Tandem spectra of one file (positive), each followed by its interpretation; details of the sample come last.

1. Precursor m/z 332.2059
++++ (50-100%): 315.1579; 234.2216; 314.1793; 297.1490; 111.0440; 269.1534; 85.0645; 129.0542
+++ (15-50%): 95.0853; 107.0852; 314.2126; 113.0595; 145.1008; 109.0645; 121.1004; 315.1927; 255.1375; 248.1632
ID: Fragments with one fitting formula: 129.0542 C6H9O3+, 121.1004 C9H13+, 113.0595 C6H9O2+, 111.0440 C6H7O2+, 109.0645 C7H9O+, 107.0852 C8H11+, 95.0853 C7H11+, 85.0645 C5H9O+. RT = 8.6 min

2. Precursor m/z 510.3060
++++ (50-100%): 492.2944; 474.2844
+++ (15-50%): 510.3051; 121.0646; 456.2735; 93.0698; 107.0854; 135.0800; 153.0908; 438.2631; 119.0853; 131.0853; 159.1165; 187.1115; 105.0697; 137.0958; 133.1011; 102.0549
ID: Fragments with one fitting formula: 159.1165 C12H15+, 137.0958 C9H13O+, 135.0800 C9H11O+, 131.0853 C10H11+, 121.0646 C8H9O+, 119.0853 C9H11+, 107.0854 C8H11+, 105.0697 C8H9+, 102.0549 C4H8NO2+, 93.0698 C7H9+. RT = 8.6 min

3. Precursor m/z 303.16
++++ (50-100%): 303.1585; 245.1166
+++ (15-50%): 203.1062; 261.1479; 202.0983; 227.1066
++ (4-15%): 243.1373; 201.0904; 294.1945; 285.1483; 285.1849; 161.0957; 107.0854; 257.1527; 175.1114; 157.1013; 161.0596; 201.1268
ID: Fragments with one fitting formula: 157.1013 C12H13+, 107.0854 C8H11+. RT = 8.7 min

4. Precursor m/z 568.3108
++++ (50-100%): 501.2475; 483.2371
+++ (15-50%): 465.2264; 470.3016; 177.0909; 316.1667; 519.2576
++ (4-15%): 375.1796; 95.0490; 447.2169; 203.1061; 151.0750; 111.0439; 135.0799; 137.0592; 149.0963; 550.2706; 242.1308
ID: Fragments with one fitting formula: 149.0963 C10H13O+, 135.0799 C9H11O+, 111.0439 C6H7O2+, 95.0490 C6H7O+. RT = 8.7 min

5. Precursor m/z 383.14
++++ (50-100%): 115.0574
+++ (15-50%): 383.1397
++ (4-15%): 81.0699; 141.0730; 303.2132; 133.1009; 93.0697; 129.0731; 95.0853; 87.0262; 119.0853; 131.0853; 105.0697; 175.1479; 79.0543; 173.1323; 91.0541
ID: Fragments with one fitting formula: 93.0697 C7H9+, 81.0699 C6H9+. RT = 8.7 min

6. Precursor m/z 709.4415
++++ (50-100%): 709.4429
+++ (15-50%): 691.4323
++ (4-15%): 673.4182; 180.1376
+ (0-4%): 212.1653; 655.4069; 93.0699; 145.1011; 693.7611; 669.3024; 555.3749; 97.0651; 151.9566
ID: Fragments with one fitting formula: 97.0651 C6H9O+, 93.0699 C7H9+. RT = 8.8 min

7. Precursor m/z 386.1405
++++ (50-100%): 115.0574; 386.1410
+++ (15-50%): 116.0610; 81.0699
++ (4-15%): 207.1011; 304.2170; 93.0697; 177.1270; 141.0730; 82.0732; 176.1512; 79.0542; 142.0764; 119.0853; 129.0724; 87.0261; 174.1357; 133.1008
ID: Fragments with one fitting formula: 119.0853 C9H11+, 93.0697 C7H9+, 81.0699 C6H9+, 79.0542 C6H7+. RT = 8.8 min

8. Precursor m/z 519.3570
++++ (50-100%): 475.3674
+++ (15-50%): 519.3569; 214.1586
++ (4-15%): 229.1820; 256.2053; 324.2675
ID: Not annotated. RT = 8.8 min

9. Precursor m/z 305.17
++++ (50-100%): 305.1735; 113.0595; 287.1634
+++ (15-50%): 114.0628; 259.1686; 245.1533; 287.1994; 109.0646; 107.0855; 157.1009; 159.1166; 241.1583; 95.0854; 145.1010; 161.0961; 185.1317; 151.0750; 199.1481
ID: Fragments with one fitting formula: 113.0595 C6H9O2+, 109.0646 C7H9O+, 107.0855 C8H11+, 95.0854 C7H11+. RT = 8.8 min

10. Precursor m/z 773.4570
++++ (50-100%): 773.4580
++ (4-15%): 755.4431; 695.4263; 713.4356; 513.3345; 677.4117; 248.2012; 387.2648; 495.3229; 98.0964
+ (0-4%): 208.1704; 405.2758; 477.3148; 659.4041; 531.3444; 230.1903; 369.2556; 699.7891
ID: Fragments with one fitting formula: 98.0964 C6H12N+. RT = 8.8 min

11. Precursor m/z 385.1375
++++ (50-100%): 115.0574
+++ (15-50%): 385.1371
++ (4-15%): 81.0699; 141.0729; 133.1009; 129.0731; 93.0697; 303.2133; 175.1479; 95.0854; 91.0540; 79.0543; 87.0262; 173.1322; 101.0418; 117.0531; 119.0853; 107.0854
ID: Fragments with one fitting formula: 95.0854 C7H11+, 93.0697 C7H9+, 91.0540 C7H7+, 81.0699 C6H9+. RT = 8.8 min

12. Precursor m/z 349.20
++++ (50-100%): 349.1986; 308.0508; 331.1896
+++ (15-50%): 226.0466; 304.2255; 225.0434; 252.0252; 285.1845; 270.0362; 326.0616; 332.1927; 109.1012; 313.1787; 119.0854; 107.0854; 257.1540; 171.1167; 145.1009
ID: Fragments with one fitting formula: 171.1167 C13H15+, 119.0854 C9H11+, 109.1012 C8H13+, 107.0854 C8H11+. RT = 8.8 min

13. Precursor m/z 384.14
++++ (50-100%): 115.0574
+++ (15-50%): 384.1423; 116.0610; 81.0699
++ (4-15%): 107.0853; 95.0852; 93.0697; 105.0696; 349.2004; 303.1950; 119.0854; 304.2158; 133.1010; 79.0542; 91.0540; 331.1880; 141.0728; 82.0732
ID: Fragments with one fitting formula: 119.0854 C9H11+, 107.0853 C8H11+, 105.0696 C8H9+, 95.0852 C7H11+, 93.0697 C7H9+, 91.0540 C7H7+, 81.0699 C6H9+, 79.0542 C6H7+. RT = 8.9 min

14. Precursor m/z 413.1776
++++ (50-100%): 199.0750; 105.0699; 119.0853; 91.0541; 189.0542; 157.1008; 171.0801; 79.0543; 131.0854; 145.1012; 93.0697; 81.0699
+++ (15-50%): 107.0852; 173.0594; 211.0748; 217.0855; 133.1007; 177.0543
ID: Fragments with one fitting formula: 157.1008 C12H13+, 131.0854 C10H11+, 119.0853 C9H11+, 107.0852 C8H11+, 105.0699 C8H9+, 93.0697 C7H9+, 91.0541 C7H7+, 81.0699 C6H9+, 79.0543 C6H7+. Often a marker: 91.0541 (benzyl or tropylium); isomers are possible. RT = 8.9 min

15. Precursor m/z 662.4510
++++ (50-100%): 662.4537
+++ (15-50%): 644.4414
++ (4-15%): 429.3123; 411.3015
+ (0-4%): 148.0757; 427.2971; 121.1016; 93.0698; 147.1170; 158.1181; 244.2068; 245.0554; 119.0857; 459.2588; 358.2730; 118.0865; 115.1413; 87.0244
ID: Fragments with one fitting formula: 147.1170 C11H15+, 121.1016 C9H13+, 119.0857 C9H11+, 118.0865 C5H12NO2+, 93.0698 C7H9+. RT = 8.9 min

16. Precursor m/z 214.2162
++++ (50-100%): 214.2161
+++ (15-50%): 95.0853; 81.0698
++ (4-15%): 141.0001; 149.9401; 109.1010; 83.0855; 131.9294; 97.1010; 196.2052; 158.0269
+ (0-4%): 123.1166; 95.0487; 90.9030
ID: Fragments with one fitting formula: 97.1010 C7H13+, 83.0855 C6H11+. RT = 8.9 min

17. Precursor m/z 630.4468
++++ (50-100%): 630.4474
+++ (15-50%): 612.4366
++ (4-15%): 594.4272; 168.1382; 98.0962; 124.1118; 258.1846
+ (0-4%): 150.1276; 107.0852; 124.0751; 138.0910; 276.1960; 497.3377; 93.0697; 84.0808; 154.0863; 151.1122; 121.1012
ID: Fragments with one fitting formula: 168.1382 C10H18NO+, 154.0863 C8H12NO2+, 150.1276 C10H16N+, 138.0910 C8H12NO+, 124.1118 C8H14N+, 124.0751 C7H10NO+, 121.1012 C9H13+, 107.0852 C8H11+, 98.0962 C6H12N+, 93.0697 C7H9+, 84.0808 C5H10N+. RT = 8.9 min

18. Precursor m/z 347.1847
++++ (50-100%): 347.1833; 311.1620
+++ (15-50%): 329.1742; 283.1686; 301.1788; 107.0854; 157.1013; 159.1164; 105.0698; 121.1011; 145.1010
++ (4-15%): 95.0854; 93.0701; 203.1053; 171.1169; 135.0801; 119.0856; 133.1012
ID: Fragments with one fitting formula: 171.1169 C13H15+, 159.1164 C12H15+, 157.1013 C12H13+, 135.0801 C9H11O+, 121.1011 C9H13+, 119.0856 C9H11+, 107.0854 C8H11+, 105.0698 C8H9+, 95.0854 C7H11+, 93.0701 C7H9+. RT = 9.0 min

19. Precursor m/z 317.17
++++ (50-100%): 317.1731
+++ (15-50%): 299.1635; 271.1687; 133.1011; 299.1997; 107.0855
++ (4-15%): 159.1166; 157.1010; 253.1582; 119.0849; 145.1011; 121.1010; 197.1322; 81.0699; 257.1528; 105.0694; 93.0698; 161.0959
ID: Fragments with one fitting formula: 157.1010 C12H13+, 121.1010 C9H13+, 119.0849 C9H11+, 107.0855 C8H11+, 105.0694 C8H9+, 93.0698 C7H9+, 81.0699 C6H9+. RT = 9.0 min

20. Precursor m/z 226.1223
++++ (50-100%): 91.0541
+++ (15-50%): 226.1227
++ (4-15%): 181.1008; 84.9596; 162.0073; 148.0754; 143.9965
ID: Fragments with one fitting formula: 91.0541 C7H7+. Often a marker: 91.0541 (benzyl or tropylium); isomers are possible. RT = 9.0 min

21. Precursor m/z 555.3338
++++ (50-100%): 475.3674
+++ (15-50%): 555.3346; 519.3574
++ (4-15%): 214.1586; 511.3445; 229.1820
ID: Unassigned. RT = 9.0 min

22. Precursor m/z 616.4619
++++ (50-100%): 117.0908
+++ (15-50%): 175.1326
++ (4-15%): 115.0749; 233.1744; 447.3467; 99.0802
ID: Fragments with one fitting formula: 117.0908 C6H13O2+, 115.0749 C6H11O2+, 99.0802 C6H11O+. RT = 9.1 min

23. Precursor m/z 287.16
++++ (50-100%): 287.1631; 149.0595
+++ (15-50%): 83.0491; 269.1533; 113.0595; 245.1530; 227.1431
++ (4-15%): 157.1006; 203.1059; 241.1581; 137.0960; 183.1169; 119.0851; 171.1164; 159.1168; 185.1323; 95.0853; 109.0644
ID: Fragments with one fitting formula: 159.1168 C12H15+, 137.0960 C9H13O+, 119.0851 C9H11+, 113.0595 C6H9O2+, 109.0644 C7H9O+, 95.0853 C7H11+, 83.0491 C5H7O+. RT = 9.1 min

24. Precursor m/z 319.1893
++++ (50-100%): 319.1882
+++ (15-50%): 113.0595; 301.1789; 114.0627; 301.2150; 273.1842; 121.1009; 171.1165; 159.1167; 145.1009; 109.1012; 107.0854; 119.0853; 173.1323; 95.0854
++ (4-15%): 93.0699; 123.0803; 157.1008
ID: Fragments with one fitting formula: 173.1323 C13H17+, 171.1165 C13H15+, 159.1167 C12H15+, 157.1008 C12H13+, 123.0803 C8H11O+, 121.1009 C9H13+, 119.0853 C9H11+, 113.0595 C6H9O2+, 109.1012 C8H13+, 107.0854 C8H11+, 95.0854 C7H11+, 93.0699 C7H9+. RT = 9.1 min

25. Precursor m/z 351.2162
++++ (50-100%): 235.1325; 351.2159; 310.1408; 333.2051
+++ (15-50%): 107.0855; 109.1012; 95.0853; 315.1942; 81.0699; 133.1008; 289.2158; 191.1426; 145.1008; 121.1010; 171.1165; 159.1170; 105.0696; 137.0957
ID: Fragments with one fitting formula: 171.1165 C13H15+, 159.1170 C12H15+, 137.0957 C9H13O+, 121.1010 C9H13+, 109.1012 C8H13+, 107.0855 C8H11+, 105.0696 C8H9+, 95.0853 C7H11+, 81.0699 C6H9+. RT = 9.1 min
